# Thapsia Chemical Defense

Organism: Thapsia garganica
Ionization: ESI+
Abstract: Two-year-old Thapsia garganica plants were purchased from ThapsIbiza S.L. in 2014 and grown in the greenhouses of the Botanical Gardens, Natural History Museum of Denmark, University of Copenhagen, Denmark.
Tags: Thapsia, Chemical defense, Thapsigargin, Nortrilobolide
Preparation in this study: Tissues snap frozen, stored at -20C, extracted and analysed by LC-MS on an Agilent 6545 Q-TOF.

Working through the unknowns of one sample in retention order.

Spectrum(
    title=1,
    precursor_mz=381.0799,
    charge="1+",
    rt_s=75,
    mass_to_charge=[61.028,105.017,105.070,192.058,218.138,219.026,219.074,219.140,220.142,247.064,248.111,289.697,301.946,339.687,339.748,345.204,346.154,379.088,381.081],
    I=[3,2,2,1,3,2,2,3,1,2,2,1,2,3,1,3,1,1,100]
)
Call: Precursor loses C6H10O5 to 219.026. By mass alone: 105.070 C8H9+, 105.017 C3H5O4+, 61.028 C2H5O2+.

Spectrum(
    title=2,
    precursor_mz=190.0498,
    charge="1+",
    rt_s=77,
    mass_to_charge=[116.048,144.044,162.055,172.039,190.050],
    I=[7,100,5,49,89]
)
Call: [M+H]+ of C10H7NO3, probably Kynurenic acid, O=C(O)c1cc(=O)c2ccccc2[nH]1.
Ranked candidates for C10H7NO3 [M+H]+: Kynurenic acid, O=C(O)c1cc(=O)c2ccccc2[nH]1 78%; 8-hydroxy-2-quinolinecarboxylic acid, O=C(O)c1ccc2cccc(O)c2n1 4%; not listed 18%
Fragment ions: 144.044: C9H6NO+; 162.055: C9H8NO2+; 172.039: C10H6NO2+; 190.050: C10H8NO3+ precursor

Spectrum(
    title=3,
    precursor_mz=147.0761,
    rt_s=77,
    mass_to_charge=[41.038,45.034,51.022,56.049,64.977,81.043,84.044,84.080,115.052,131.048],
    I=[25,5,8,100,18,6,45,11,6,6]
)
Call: [M+H]+ of C5H10N2O3, probably Glutamine, NC(=O)CCC(N)C(=O)O. Likely class: Carboxylic acids and derivatives.
Ranked candidates for C5H10N2O3 [M+H]+: Glutamine, NC(=O)CCC(N)C(=O)O 86%; not listed 14%
Fragment ions: 41.038: C3H5+; 45.034: C2H5O+; 56.049: C3H6N+; 84.044: C4H6NO+

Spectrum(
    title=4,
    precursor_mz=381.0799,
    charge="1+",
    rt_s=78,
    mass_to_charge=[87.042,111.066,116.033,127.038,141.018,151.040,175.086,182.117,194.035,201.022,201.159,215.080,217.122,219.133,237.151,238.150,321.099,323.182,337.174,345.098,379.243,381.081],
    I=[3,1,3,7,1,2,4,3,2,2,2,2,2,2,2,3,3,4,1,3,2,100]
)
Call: By mass alone: 116.033 C4H6NO3+, 111.066 C4H7N4+.

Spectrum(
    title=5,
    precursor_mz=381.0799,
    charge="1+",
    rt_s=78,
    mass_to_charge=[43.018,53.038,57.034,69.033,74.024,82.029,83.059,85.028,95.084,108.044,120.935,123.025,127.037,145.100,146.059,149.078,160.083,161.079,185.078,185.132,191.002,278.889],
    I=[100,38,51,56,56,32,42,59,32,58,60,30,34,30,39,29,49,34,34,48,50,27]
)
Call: By mass alone: 145.100 C11H13+, 108.044 C6H6NO+, 95.084 C7H11+, 85.028 C4H5O2+, 83.059 C4H7N2+, 82.029 C4H4NO+, 74.024 C2H4NO2+, 57.034 C3H5O+, 53.038 C4H5+, 43.018 C2H3O+.

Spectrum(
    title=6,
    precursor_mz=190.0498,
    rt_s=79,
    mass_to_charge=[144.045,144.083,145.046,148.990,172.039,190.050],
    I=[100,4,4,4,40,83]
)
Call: [M+H]+ of C10H7NO3, probably Kynurenic acid, O=C(O)c1cc(=O)c2ccccc2[nH]1.
Ranked candidates for C10H7NO3 [M+H]+: Kynurenic acid, O=C(O)c1cc(=O)c2ccccc2[nH]1 78%; 8-hydroxy-2-quinolinecarboxylic acid, O=C(O)c1ccc2cccc(O)c2n1 4%; not listed 18%
Fragment ions: 144.045: C9H6NO+; 172.039: C10H6NO2+; 190.050: C10H8NO3+ precursor

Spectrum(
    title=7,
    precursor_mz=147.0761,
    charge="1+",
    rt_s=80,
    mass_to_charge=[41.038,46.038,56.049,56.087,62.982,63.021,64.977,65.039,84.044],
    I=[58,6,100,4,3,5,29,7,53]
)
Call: [M+H]+ of C5H10N2O3, probably Glutamine, NC(=O)CCC(N)C(=O)O. Likely class: Carboxylic acids and derivatives.
Ranked candidates for C5H10N2O3 [M+H]+: Glutamine, NC(=O)CCC(N)C(=O)O 86%; not listed 14%
Fragment ions: 41.038: C3H5+; 56.049: C3H6N+; 84.044: C4H6NO+

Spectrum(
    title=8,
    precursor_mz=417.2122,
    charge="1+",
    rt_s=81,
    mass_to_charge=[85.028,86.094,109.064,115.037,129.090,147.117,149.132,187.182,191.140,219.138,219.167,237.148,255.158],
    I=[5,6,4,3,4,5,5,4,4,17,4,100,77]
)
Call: C20H33O9+; most likely C20H32O9 as [M+H]+. No structure assigned.
Fragment ions: 85.028: C4H5O2+; 147.117: C11H15+; 149.132: C11H17+; 219.138: C14H19O2+; 237.148: C14H21O3+; 255.158: C14H23O4+
